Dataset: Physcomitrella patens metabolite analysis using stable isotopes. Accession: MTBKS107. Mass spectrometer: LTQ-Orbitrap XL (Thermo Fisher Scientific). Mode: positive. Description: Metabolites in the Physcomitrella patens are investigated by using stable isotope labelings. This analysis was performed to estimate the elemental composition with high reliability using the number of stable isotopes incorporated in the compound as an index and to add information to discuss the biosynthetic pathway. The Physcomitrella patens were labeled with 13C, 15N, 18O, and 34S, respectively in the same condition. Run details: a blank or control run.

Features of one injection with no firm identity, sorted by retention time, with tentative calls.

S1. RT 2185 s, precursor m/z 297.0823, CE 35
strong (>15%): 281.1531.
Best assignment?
Reads as siloxane background ion. This scan alone may not settle the call.

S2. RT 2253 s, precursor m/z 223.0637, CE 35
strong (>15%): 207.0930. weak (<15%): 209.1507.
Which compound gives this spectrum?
Reads as siloxane background ion. This scan alone may not settle the call.

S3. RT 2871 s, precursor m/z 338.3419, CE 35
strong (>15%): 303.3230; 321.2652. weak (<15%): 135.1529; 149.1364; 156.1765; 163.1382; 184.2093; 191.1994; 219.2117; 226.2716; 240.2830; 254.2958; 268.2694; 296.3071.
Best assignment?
Ion formula probably C22H44NO+. This scan alone may not settle the call. Much of the strong signal is not assigned to this ion.

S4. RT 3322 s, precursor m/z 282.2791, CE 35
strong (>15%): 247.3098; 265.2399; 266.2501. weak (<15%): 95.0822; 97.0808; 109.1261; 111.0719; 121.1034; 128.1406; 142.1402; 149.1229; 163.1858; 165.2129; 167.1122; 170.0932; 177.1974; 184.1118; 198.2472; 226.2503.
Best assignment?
Ion formula probably C18H36NO+. This scan alone may not settle the call.

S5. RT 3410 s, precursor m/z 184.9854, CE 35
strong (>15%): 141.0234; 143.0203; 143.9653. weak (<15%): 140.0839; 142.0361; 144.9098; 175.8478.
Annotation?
Reads as inorganic or metal-containing ion. This scan alone may not settle the call.

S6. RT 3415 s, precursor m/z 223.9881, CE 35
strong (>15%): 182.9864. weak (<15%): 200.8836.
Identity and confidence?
Reads as inorganic or metal-containing ion.
